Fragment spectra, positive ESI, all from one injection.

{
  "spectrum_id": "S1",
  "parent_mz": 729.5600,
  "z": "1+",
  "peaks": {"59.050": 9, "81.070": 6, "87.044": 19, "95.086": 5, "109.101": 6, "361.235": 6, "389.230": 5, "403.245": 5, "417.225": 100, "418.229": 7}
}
By mass alone: 109.101 C8H13+, 95.086 C7H11+, 87.044 C4H7O2+, 81.070 C6H9+, 59.050 C3H7O+. Tentative formulas, best first: C40H77N2O9+ 0.11. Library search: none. Eluted at 7.7 min.

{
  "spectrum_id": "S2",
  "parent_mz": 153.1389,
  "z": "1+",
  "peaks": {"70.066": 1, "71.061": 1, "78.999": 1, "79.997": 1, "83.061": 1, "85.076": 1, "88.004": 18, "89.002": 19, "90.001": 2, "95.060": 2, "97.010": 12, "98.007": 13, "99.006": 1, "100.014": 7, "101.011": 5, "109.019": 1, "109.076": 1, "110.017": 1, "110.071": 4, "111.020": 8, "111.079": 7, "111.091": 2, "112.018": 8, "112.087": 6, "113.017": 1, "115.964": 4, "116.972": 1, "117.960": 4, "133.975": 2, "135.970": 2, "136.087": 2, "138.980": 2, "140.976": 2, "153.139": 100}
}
Composition C9H17N2+; not identified further. This scan alone may not settle the call. Eluted at 7.6 min.

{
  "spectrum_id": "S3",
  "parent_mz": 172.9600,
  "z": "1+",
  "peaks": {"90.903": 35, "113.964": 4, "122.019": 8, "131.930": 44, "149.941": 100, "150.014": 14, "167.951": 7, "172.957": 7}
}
Likely inorganic or metal-containing ion. Eluted at 7.7 min.

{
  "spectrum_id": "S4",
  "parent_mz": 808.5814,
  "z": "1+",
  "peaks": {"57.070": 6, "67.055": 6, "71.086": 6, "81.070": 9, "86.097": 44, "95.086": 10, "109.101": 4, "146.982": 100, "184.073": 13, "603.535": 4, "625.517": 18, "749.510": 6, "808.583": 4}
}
C44H84NNaO8P+; most likely C44H84NO8P as [M+Na]+. No structure assigned. Eluted at 7.7 min.
Fragment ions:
  808.583 = C44H84NNaO8P+ precursor
  749.510 = C41H75NaO8P+ (C3H9N lost)
  146.982 = C2H5NaO4P+
  109.101 = C8H13+
  95.086 = C7H11+
  86.097 = C5H12N+
  81.070 = C6H9+
  71.086 = C5H11+
  67.055 = C5H7+
  57.070 = C4H9+

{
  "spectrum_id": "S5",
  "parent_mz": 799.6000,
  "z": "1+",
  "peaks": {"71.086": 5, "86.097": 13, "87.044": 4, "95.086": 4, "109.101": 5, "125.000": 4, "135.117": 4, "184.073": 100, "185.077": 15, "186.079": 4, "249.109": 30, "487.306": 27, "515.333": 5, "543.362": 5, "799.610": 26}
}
Ion formula probably C44H84N2O8P+. This ion alone may not settle the call. Eluted at 7.7 min.
Fragment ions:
  487.306 = C25H46NO6P+•
  184.073 = C5H15NO4P+
  135.117 = C10H15+
  125.000 = C2H6O4P+
  109.101 = C8H13+
  95.086 = C7H11+
  87.044 = C4H7O2+
  86.097 = C5H12N+
  71.086 = C5H11+

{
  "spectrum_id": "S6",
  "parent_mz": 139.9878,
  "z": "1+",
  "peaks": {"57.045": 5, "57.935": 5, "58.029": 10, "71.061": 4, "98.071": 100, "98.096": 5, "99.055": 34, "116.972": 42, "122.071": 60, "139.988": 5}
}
Likely inorganic or metal-containing ion. This scan alone may not settle the call. Eluted at 7.6 min.

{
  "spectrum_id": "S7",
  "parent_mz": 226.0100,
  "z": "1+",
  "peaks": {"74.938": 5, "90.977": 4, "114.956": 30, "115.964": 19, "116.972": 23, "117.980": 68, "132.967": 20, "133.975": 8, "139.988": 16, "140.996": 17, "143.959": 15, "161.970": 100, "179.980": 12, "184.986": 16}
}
Likely inorganic or metal-containing ion. Eluted at 7.6 min.

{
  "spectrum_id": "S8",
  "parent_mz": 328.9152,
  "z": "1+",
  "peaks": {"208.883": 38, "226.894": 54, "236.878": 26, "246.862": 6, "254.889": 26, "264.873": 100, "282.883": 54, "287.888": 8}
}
Likely inorganic or metal-containing ion. Eluted at 7.7 min.

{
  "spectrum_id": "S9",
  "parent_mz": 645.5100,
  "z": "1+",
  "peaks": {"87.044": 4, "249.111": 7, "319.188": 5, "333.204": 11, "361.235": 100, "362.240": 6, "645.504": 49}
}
Ion formula probably C40H69O6+. This scan alone may not settle the call. Eluted at 7.6 min.

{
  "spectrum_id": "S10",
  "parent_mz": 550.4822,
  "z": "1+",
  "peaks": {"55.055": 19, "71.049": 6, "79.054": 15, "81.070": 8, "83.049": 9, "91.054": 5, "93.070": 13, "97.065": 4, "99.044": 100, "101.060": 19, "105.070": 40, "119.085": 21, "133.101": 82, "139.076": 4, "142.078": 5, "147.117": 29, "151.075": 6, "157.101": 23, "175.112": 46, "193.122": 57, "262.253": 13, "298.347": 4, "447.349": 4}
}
Tentative formulas, best first: C34H64NO4+ 0.89. Assuming C34H64NO4+: peaks explained: 298.347 C20H44N+, 262.253 C18H32N+, 193.122 C12H17O2+, 175.112 C12H15O+, 157.101 C12H13+, 151.075 C9H11O2+, 147.117 C11H15+, 139.076 C8H11O2+, 119.085 C9H11+, 105.070 C8H9+, 101.060 C5H9O2+, 99.044 C5H7O2+, 97.065 C6H9O+, 93.070 C7H9+, 91.054 C7H7+, 83.049 C5H7O+, 81.070 C6H9+, 79.054 C6H7+, 71.049 C4H7O+, 55.055 C4H7+. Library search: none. Eluted at 7.7 min.

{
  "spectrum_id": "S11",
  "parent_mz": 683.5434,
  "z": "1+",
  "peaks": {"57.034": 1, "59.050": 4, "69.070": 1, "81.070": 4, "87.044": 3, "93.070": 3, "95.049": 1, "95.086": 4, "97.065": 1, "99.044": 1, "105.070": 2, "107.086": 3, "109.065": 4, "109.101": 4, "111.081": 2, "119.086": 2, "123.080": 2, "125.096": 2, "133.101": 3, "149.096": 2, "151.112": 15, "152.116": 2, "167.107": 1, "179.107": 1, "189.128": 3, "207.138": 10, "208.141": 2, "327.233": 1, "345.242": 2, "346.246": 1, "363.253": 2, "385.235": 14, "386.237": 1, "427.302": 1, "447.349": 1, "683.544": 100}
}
By mass alone: 151.112 C10H15O+, 119.086 C9H11+, 109.101 C8H13+, 109.065 C7H9O+, 107.086 C8H11+, 105.070 C8H9+, 97.065 C6H9O+, 95.086 C7H11+, 95.049 C6H7O+, 93.070 C7H9+, 87.044 C4H7O2+, 81.070 C6H9+, 69.070 C5H9+, 59.050 C3H7O+, 57.034 C3H5O+. No confident formula. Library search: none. Eluted at 7.7 min.

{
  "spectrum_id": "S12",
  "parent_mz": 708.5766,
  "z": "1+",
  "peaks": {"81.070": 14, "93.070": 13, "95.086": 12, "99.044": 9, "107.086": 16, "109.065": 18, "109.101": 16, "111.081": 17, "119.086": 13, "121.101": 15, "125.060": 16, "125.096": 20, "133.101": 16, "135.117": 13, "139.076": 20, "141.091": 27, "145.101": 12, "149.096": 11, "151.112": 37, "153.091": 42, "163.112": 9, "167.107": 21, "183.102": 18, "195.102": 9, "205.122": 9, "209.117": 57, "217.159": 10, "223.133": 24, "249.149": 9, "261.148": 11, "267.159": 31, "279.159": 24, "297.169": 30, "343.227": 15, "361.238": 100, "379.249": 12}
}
Tentative formulas, best first: C42H78NO7+ 0.83. The first would be C42H77NO7 as [M+H]+. Assuming C42H78NO7+: peaks explained: 379.249 C22H35O5+, 361.238 C22H33O4+, 343.227 C22H31O3+, 297.169 C16H25O5+, 279.159 C16H23O4+, 267.159 C15H23O4+, 261.148 C16H21O3+, 249.149 C15H21O3+, 223.133 C13H19O3+, 217.159 C15H21O+, 209.117 C12H17O3+, 205.122 C13H17O2+, 195.102 C11H15O3+, 183.102 C10H15O3+, 167.107 C10H15O2+, 163.112 C11H15O+, 153.091 C9H13O2+, 151.112 C10H15O+, 145.101 C11H13+, 141.091 C8H13O2+, 139.076 C8H11O2+, 135.117 C10H15+, 125.060 C7H9O2+, 119.086 C9H11+, 111.081 C7H11O+, 109.101 C8H13+, 109.065 C7H9O+, 107.086 C8H11+, 99.044 C5H7O2+, 95.086 C7H11+, 93.070 C7H9+, 81.070 C6H9+. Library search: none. Eluted at 7.6 min.

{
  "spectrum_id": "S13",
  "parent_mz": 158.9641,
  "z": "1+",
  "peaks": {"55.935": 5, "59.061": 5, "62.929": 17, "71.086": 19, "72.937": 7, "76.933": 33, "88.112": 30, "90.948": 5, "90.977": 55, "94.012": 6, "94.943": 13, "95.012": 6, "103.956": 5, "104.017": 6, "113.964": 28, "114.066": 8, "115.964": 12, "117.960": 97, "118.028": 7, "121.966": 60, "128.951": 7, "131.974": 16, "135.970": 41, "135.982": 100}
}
Likely inorganic or metal-containing ion. Eluted at 7.7 min.

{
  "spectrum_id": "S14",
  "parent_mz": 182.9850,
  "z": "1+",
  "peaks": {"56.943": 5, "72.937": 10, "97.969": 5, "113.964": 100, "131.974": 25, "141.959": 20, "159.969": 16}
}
Likely inorganic or metal-containing ion. Eluted at 7.7 min.

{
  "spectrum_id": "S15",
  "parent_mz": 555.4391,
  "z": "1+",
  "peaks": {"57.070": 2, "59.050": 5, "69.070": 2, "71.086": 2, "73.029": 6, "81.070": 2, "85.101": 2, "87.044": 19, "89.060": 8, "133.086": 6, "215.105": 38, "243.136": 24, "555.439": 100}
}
By mass alone: 89.060 C4H9O2+, 87.044 C4H7O2+, 73.029 C3H5O2+, 59.050 C3H7O+, 57.070 C4H9+. Commonly read as 89.060 (polyethylene glycol unit), though other structures fit. No confident formula. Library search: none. Eluted at 7.6 min.

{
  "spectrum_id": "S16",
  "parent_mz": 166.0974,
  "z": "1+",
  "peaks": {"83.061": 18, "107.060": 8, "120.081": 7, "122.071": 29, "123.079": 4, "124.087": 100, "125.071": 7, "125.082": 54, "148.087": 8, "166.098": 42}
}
C8H12N3O+; most likely C8H11N3O as [M+H]+. No structure assigned. Eluted at 7.6 min.
Possible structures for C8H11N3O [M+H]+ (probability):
  N-[(2-methylpyrimidin-4-yl)methyl]acetamide, CC(=O)NCc1ccnc(C)n1, p=0.05
  CC(=O)Cc1cnc(C)nc1N (in silico), p=0.05
  Cc1ncc(CCC=O)c(N)n1 (in silico), p=0.03
  other, p=0.87
Fragment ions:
  166.098 = C8H12N3O+ precursor
  148.087 = C8H10N3+ (H2O lost)
  125.071 = C6H9N2O+ (C2H3N lost)
  124.087 = C6H10N3+ (C2H2O lost)
  122.071 = C6H8N3+ (C2H4O lost)
  107.060 = C6H7N2+ (C2H5NO lost)
  83.061 = C4H7N2+ (C4H5NO lost)

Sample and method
Sample origin: Homo sapiens
MS platform: Q Exactive
Extract: ethanol-water (9:1)
Method: C18 positive ESI, Q Exactive
Clinical group: healthy
Material: oral cavity
Title: Amerindians UrbanizationGradient
